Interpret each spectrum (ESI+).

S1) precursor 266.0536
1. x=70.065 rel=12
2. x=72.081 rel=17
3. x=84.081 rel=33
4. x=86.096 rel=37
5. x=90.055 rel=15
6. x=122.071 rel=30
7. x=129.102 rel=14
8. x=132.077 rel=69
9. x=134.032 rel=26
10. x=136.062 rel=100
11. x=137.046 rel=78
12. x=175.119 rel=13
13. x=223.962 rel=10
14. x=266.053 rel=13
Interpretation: Small ions: 137.046 C5H5N4O+, 136.062 C5H6N5+, 129.102 C6H13N2O+, 122.071 C6H8N3+, 90.055 C3H8NO2+, 86.096 C5H12N+, 84.081 C5H10N+, 72.081 C4H10N+, 70.065 C4H8N+. Often a marker: 136.062 (protonated adenine), 86.096 (leucine or isoleucine immonium), 84.081 (lysine or pipecolate immonium); isomers are possible. RT 0.3 min.

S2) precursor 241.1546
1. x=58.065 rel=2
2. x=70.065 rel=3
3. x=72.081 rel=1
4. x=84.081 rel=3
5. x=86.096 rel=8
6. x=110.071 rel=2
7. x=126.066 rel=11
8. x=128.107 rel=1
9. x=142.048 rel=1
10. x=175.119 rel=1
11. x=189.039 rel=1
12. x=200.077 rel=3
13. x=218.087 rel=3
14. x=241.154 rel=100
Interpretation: Tentative composition C12H21N2O3+. RT 0.3 min.

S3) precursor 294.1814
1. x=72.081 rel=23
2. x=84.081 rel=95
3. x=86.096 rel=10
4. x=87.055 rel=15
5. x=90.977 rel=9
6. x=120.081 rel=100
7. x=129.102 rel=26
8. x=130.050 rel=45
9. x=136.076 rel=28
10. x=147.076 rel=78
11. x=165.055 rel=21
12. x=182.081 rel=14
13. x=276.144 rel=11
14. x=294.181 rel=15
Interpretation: Tentatively Lysylphenylalanine, NCCCCC(N)C(=O)NC(Cc1ccccc1)C(=O)O or a related isomer (C15H23N3O3, [M+H]+). Likely class: Carboxylic acids and derivatives. RT 0.5 min.
Annotated peaks: m/z 72.081 C4H10N+ | m/z 84.081 C5H10N+ | m/z 86.096 C5H12N+ | m/z 87.055 C3H7N2O+ | m/z 120.081 C8H10N+ | m/z 129.102 C6H13N2O+ | m/z 130.050 C5H8NO3+ | m/z 136.076 C8H10NO+ | m/z 147.076 C5H11N2O3+ | m/z 165.055 C9H9O3+ | m/z 182.081 C9H12NO3+ | m/z 294.181 C15H24N3O3+ precursor
Structure candidates for C15H23N3O3 [M+H]+, most likely first: Lysylphenylalanine, NCCCCC(N)C(=O)NC(Cc1ccccc1)C(=O)O 0.40 | phenylalanyllysine, NCCCCC(NC(=O)C(N)Cc1ccccc1)C(=O)O 0.14 | not listed 0.46

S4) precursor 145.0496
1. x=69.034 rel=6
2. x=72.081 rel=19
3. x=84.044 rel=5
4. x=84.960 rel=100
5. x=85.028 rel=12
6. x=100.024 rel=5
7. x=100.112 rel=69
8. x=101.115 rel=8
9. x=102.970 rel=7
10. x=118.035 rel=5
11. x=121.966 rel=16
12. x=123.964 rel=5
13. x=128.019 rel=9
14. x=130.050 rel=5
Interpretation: Tentative composition C6H9O4+. The call may need more than this one scan. Some main peaks are unassigned, so the spectrum may be mixed. RT 0.5 min.

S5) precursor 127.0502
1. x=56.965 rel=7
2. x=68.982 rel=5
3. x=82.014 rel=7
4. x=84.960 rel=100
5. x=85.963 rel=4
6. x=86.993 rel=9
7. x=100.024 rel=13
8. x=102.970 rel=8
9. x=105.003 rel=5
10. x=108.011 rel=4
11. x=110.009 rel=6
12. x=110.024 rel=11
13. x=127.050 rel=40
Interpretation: Likely Thymine, Cc1cnc(O)nc1O (C5H6N2O2, [M+H]+). Some main peaks are unassigned, so the spectrum may be mixed. RT 0.5 min.

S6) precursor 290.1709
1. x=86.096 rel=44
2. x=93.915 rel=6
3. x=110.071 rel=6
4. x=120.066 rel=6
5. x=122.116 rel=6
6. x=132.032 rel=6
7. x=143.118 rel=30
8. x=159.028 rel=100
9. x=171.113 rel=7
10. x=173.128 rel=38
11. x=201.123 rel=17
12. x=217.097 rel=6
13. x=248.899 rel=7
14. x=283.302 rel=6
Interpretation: Likely formula C12H23N3O5 ([M+H]+, ion C12H24N3O5+). This scan alone may not settle the call. RT 0.6 min.
Annotated peaks: m/z 86.096 C5H12N+ | m/z 110.071 C5H8N3+ | m/z 120.066 C4H10NO3+ | m/z 143.118 C7H15N2O+ | m/z 159.028 C4H5N3O4+• | m/z 171.113 C8H15N2O2+ | m/z 173.128 C8H17N2O2+ | m/z 201.123 C9H17N2O3+ (loss of C3H7NO2)
Structure candidates for C12H23N3O5 [M+H]+, most likely first: Leu-Ser-Ala, CC(C)CC(N)C(=O)NC(CO)C(=O)NC(C)C(=O)O 0.08 | Ser-Leu-Ala, CC(C)CC(NC(=O)C(N)CO)C(=O)NC(C)C(=O)O 0.07 | Gly-Leu-Thr, CC(C)CC(NC(=O)CN)C(=O)NC(C(=O)O)C(C)O 0.05 | not listed 0.80

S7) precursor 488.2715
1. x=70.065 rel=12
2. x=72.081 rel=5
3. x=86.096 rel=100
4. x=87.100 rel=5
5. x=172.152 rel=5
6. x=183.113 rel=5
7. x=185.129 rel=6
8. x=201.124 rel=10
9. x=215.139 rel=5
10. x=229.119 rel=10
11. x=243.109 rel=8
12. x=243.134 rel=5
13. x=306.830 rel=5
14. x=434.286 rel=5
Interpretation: Tentative composition C21H38N5O8+. This scan alone may not settle the call. RT 2.4 min.
Annotated peaks: m/z 70.065 C4H8N+ | m/z 72.081 C4H10N+ | m/z 86.096 C5H12N+ | m/z 183.113 C9H15N2O2+ | m/z 185.129 C9H17N2O2+ | m/z 201.124 C9H17N2O3+ | m/z 215.139 C10H19N2O3+ | m/z 229.119 C10H17N2O4+ | m/z 243.109 C9H15N4O4+ | m/z 243.134 C11H19N2O4+

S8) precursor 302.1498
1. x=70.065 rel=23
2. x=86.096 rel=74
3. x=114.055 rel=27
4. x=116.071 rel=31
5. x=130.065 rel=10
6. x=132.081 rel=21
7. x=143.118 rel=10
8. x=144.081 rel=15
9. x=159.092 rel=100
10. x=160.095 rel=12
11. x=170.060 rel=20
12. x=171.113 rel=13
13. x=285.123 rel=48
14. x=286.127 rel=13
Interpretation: Likely trp-pro, NC(Cc1c[nH]c2ccccc12)C(=O)N1CCCC1C(=O)O or a close isomer (C16H19N3O3, [M+H]+). Likely class: Carboxylic acids and derivatives. RT 2.5 min.
Annotated peaks: m/z 70.065 C4H8N+ | m/z 86.096 C5H12N+ | m/z 114.055 C5H8NO2+ | m/z 116.071 C5H10NO2+ | m/z 130.065 C9H8N+ | m/z 132.081 C9H10N+ | m/z 143.118 C7H15N2O+ | m/z 144.081 C10H10N+ | m/z 159.092 C10H11N2+ | m/z 170.060 C11H8NO+ | m/z 171.113 C8H15N2O2+ | m/z 285.123 C16H17N2O3+ (loss of NH3)
Structure candidates for C16H19N3O3 [M+H]+, most likely first: trp-pro, NC(Cc1c[nH]c2ccccc12)C(=O)N1CCCC1C(=O)O 0.78 | not listed 0.22

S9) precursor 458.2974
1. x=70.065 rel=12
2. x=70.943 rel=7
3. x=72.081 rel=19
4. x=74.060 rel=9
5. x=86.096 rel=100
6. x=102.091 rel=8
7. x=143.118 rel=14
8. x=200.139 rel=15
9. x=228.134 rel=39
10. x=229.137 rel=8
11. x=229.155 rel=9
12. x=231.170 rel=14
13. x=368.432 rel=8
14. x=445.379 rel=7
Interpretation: Likely formula C21H39N5O6 ([M+H]+, ion C21H40N5O6+). RT 2.7 min.
Annotated peaks: m/z 70.065 C4H8N+ | m/z 72.081 C4H10N+ | m/z 74.060 C3H8NO+ | m/z 86.096 C5H12N+ | m/z 102.091 C5H12NO+ | m/z 143.118 C7H15N2O+ | m/z 200.139 C9H18N3O2+ | m/z 228.134 C10H18N3O3+ | m/z 229.155 C11H21N2O3+ | m/z 231.170 C11H23N2O3+

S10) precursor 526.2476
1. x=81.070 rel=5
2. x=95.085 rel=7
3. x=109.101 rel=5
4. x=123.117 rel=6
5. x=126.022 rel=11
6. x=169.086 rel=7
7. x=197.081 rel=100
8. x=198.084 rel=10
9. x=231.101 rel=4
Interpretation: Likely formula C26H39NO8S ([M+H]+, ion C26H40NO8S+). This scan alone may not settle the call. RT 4.6 min.
Annotated peaks: m/z 81.070 C6H9+ | m/z 95.085 C7H11+ | m/z 109.101 C8H13+ | m/z 123.117 C9H15+ | m/z 126.022 C2H8NO3S+ | m/z 169.086 C9H13O3+ | m/z 197.081 C10H13O4+ | m/z 231.101 C14H15O3+
Structure candidates for C26H39NO8S [M+H]+, most likely first: COc1c(O)c(C)c(CC=C(C)CCC=C(C)CCC=C(C)C(=O)NCCS(=O)(=O)O)c(O)c1OC (in silico) 0.14 | not listed 0.86

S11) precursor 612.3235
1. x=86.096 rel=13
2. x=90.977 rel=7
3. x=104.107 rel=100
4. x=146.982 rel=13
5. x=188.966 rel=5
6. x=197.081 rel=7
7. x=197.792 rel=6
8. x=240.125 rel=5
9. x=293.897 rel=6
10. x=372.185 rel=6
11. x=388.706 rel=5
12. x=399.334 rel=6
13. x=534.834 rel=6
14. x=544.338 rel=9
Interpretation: Small ions: 104.107 C5H14NO+, 86.096 C5H12N+. Often a marker: 104.107 (choline); isomers are possible. RT 5.4 min.

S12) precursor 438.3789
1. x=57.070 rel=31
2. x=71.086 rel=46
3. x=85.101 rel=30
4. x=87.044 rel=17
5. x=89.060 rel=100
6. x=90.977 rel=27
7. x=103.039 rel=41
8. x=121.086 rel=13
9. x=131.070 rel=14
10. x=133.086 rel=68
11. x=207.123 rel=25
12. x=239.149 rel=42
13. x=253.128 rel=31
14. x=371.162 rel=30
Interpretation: Likely formula C23H48O6 ([M+NH4]+, ion C23H52NO6+). Likely class: Organooxygen compounds. This scan alone may not settle the call. RT 5.9 min.
Annotated peaks: m/z 57.070 C4H9+ | m/z 71.086 C5H11+ | m/z 85.101 C6H13+ | m/z 87.044 C4H7O2+ | m/z 103.039 C4H7O3+ | m/z 121.086 C5H13O3+ | m/z 131.070 C6H11O3+ | m/z 207.123 C9H19O5+ | m/z 239.149 C10H23O6+
Structure candidates for C23H48O6 [M+NH4]+, most likely first: 2-[2-[2-[2-(2-tridecoxyethoxy)ethoxy]ethoxy]ethoxy]ethanol, CCCCCCCCCCCCCOCCOCCOCCOCCOCCO 0.30 | not listed 0.70

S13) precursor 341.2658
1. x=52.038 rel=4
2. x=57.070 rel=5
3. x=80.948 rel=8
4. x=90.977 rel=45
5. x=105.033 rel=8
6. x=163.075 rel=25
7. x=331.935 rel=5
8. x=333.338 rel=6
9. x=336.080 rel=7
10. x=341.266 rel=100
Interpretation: Ion formula C18H38NaO4+; adduct and structure open. This ion alone may not settle the call. RT 6.0 min.

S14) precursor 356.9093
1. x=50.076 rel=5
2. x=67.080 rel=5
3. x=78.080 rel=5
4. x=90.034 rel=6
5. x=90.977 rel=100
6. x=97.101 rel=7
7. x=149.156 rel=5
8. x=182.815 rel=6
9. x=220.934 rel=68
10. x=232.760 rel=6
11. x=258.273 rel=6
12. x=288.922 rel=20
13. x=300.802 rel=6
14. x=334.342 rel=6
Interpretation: Small ions: 97.101 C7H13+, 90.034 C6H4N+. RT 6.0 min.

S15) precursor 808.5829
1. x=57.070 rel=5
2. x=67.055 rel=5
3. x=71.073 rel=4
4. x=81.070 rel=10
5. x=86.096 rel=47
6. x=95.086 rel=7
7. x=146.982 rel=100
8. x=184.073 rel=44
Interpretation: Tentative composition C44H84NNaO8P+. RT 6.9 min.
Annotated peaks: m/z 57.070 C4H9+ | m/z 67.055 C5H7+ | m/z 81.070 C6H9+ | m/z 86.096 C5H12N+ | m/z 95.086 C7H11+ | m/z 146.982 C2H5NaO4P+

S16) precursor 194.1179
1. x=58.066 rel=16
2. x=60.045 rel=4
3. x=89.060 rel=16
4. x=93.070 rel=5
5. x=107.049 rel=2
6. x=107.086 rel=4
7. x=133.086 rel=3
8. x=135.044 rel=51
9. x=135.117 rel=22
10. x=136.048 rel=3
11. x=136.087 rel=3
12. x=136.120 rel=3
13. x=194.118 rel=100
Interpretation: Tentative composition C11H16NO2+. RT 8.3 min.
Annotated peaks: m/z 58.066 C3H8N+ | m/z 60.045 C2H6NO+ | m/z 93.070 C7H9+ | m/z 107.049 C7H7O+ (loss of C4H9NO) | m/z 107.086 C8H11+ (loss of C3H5NO2) | m/z 135.044 C8H7O2+ (loss of C3H9N) | m/z 135.117 C10H15+ (loss of CHNO2) | m/z 194.118 C11H16NO2+ precursor
Structure candidates, most likely first: (3-carboxyphenyl)methyl-trimethylazanium, C[N+](C)(C)Cc1cccc(C(=O)O)c1 as [M]+ 0.30 | (4-carboxyphenyl)methyl-trimethylazanium, C[N+](C)(C)Cc1ccc(C(=O)O)cc1 as [M]+ 0.17 | 1,3-Benzodioxolylbutanamine, CCC(N)Cc1ccc2c(c1)OCO2 as [M+H]+ 0.07 | not listed 0.46

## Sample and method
Organism: Mus sp.
MS platform: Q Exactive
This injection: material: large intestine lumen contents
Data set: Mice GI lumen contents
